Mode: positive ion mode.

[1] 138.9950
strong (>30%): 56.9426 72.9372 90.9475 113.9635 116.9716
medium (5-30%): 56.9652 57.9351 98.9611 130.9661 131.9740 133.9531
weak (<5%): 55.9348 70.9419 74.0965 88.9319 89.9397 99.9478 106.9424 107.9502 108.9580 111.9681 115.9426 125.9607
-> Reads as inorganic or metal-containing ion. Confidence 0.80. Observed at 12.0 min.

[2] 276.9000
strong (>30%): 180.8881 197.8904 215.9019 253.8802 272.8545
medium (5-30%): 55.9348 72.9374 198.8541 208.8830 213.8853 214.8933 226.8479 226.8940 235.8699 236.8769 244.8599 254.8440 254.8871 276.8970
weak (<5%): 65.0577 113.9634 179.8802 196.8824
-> Reads as inorganic or metal-containing ion. Confidence 0.80. Observed at 12.0 min.

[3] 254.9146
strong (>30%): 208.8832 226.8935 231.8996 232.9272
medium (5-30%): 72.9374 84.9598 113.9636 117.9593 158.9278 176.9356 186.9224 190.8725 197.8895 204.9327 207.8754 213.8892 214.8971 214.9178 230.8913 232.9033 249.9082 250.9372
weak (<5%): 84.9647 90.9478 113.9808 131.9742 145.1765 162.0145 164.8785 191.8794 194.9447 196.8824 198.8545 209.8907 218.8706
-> Reads as inorganic or metal-containing ion. Confidence 0.80. Observed at 12.0 min.

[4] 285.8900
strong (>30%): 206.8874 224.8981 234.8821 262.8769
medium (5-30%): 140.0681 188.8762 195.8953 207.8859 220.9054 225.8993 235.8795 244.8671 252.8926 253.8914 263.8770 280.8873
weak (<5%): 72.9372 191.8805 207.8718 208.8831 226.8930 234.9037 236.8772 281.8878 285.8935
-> Reads as inorganic or metal-containing ion. Confidence 0.80. Observed at 12.0 min.

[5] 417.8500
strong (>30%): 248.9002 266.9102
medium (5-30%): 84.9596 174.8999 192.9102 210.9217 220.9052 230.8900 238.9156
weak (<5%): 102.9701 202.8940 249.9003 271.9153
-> Reads as inorganic or metal-containing ion. Confidence 0.80. Observed at 12.0 min.

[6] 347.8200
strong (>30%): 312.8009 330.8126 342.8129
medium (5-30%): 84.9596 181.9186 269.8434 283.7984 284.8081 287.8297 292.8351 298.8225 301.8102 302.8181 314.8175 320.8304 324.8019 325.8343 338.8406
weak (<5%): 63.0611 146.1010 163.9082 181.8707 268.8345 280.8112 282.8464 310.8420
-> Reads as inorganic or metal-containing ion. Confidence 0.80. Observed at 12.0 min.

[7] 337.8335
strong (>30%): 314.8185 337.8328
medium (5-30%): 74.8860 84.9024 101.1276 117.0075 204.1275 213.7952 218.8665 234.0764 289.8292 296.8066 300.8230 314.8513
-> Reads as inorganic or metal-containing ion. Confidence 0.80. Observed at 12.0 min.

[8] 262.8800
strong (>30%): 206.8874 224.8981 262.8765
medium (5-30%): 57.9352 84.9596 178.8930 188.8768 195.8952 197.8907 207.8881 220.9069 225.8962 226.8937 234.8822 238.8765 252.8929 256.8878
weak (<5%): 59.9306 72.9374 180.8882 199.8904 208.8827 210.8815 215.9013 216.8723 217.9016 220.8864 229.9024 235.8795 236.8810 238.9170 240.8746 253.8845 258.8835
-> Reads as inorganic or metal-containing ion. Confidence 0.80. Observed at 12.0 min.

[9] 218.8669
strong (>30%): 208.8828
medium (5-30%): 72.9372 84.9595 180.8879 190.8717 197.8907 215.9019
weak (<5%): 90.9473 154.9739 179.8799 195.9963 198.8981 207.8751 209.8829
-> Reads as inorganic or metal-containing ion. Confidence 0.80. Observed at 12.0 min.

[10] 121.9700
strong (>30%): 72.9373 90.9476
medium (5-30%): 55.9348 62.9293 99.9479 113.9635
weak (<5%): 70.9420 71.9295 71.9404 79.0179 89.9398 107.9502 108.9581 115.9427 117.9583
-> Reads as inorganic or metal-containing ion. Confidence 0.80. Observed at 12.0 min.

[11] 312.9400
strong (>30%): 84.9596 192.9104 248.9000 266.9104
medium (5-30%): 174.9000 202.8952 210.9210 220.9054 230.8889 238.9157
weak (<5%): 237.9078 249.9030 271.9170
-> Reads as inorganic or metal-containing ion. Confidence 0.80. Observed at 12.0 min.

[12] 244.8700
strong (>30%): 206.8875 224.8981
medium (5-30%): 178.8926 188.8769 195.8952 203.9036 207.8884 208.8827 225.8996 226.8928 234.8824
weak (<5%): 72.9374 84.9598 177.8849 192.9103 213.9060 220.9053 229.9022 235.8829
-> Reads as inorganic or metal-containing ion. Confidence 0.80. Observed at 12.1 min.

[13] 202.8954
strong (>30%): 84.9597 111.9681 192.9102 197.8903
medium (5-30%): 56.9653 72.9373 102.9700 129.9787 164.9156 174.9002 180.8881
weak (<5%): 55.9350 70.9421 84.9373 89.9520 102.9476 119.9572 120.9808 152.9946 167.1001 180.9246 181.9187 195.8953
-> Reads as inorganic or metal-containing ion. Confidence 0.80. Observed at 12.1 min.

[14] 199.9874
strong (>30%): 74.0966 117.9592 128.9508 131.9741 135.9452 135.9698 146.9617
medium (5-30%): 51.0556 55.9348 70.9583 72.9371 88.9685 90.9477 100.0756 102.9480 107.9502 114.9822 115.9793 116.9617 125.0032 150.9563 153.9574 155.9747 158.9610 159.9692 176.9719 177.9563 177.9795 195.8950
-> Reads as inorganic or metal-containing ion. Confidence 0.80. Observed at 12.1 min.

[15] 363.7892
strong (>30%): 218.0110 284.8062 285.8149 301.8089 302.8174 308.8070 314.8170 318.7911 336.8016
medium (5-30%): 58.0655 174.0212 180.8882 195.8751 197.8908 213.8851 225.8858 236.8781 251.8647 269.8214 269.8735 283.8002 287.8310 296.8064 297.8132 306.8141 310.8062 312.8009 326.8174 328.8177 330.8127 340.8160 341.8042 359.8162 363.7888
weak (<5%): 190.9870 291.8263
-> Reads as inorganic or metal-containing ion. Confidence 0.80. Observed at 12.1 min.

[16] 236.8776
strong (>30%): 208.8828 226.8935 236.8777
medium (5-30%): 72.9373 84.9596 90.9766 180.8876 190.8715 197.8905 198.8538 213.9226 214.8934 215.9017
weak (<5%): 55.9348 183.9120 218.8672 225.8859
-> Reads as inorganic or metal-containing ion. Confidence 0.80. Observed at 12.1 min.

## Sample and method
Source given for the study: Mus musculus
Mass spectrometer: Q Exactive
Preparation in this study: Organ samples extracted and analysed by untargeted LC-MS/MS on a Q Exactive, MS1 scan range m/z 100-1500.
Dataset: ABX 3D Mouse Plates 22-28
